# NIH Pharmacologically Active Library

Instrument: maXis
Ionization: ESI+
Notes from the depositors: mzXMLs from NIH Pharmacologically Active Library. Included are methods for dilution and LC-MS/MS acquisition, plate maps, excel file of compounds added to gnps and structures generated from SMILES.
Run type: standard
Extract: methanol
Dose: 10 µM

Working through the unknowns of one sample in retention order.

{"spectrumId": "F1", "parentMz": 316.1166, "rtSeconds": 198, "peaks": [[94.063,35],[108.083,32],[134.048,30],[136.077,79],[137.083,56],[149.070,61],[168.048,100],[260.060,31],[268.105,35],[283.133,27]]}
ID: Tentative composition C19H19NNaS+. This ion alone may not settle the call. Much of the strong signal is not assigned to this ion.

{"spectrumId": "F2", "parentMz": 330.1314, "rtSeconds": 211, "peaks": [[106.066,25,"C7H8N+"],[120.083,45,"C5H14NS+"],[136.075,31,"C8H10NO+ loss of C9H10N2OS"],[149.070,53,"C8H9N2O+ loss of C9H11NOS"],[150.093,85],[182.064,100,"C9H12NOS+ loss of C8H8N2O"],[227.113,25],[252.116,28],[280.107,58,"C16H14N3O2+ loss of CH6S"],[328.113,54]]}
ID: Tentatively Ufiprazole, COc1ccc2nc(SCc3ncc(C)c(OC)c3C)[nH]c2c1 or a related isomer (C17H19N3O2S, [M+H]+). Estimated probability 0.56.
Structure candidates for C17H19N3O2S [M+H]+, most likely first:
- 0.35 Ufiprazole, COc1ccc2nc(SCc3ncc(C)c(OC)c3C)[nH]c2c1
- 0.65 other

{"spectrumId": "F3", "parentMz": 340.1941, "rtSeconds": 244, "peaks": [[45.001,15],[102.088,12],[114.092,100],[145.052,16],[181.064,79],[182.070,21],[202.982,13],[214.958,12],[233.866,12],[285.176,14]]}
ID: Tentative composition C21H26NO3+. This scan alone may not settle the call. Much of the strong signal is not assigned to this ion.

{"spectrumId": "F4", "parentMz": 375.1869, "rtSeconds": 251, "peaks": [[137.000,11],[165.070,53,"C13H9+"],[166.077,49],[167.126,9],[193.082,18],[201.046,100],[202.050,24],[203.042,25],[231.134,9],[297.140,9,"C20H22Cl+ loss of CH6N2O2"]]}
ID: [M+H]+ of C21H27ClN2O2, probably Hydroxyzine, OCCOCCN1CCN(C(c2ccccc2)c2ccc(Cl)cc2)CC1. This scan alone may not settle the call. Estimated probability 0.70.
Structure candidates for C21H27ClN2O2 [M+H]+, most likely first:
- 0.70 Hydroxyzine, OCCOCCN1CCN(C(c2ccccc2)c2ccc(Cl)cc2)CC1
- 0.30 other

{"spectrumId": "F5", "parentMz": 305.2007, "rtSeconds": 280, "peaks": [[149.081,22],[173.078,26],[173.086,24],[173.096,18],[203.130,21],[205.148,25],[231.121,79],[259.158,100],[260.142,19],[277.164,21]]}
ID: Tentative composition C16H25N4O2+.

{"spectrumId": "F6", "parentMz": 492.2881, "rtSeconds": 282, "peaks": [[107.945,24],[109.050,27],[135.002,22],[147.061,29],[148.037,24],[250.184,29],[300.158,30,"C19H20F2N+ loss of C11H16N2O"],[301.167,31],[343.197,100,"C21H25F2N2+ loss of C9H11NO"],[344.201,41]]}
ID: Tentatively Lidoflazine, Cc1cccc(C)c1NC(=O)CN1CCN(CCCC(c2ccc(F)cc2)c2ccc(F)cc2)CC1 (C30H35F2N3O, [M+H]+). Estimated probability 0.58.
Structure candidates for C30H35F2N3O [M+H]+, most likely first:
- 0.58 Lidoflazine, Cc1cccc(C)c1NC(=O)CN1CCN(CCCC(c2ccc(F)cc2)c2ccc(F)cc2)CC1
- 0.42 other

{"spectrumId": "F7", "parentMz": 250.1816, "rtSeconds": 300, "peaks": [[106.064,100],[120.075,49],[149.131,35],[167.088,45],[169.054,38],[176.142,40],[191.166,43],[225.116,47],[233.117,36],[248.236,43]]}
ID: Tentative composition C15H24NO2+. This scan alone may not settle the call. Much of the strong signal is not assigned to this ion.

{"spectrumId": "F8", "parentMz": 415.2192, "rtSeconds": 311, "peaks": [[91.057,10],[93.070,10,"C7H9+"],[101.107,9,"C5H13N2+"],[104.062,17],[105.065,10,"C3H9N2O2+"],[115.049,10,"C4H7N2O2+"],[118.070,13],[119.086,100,"C9H11+"],[120.099,12],[133.063,30,"C9H9O+"]]}
ID: Tentative composition C24H32ClN2O2+. This scan alone may not settle the call. Estimated probability 0.70.
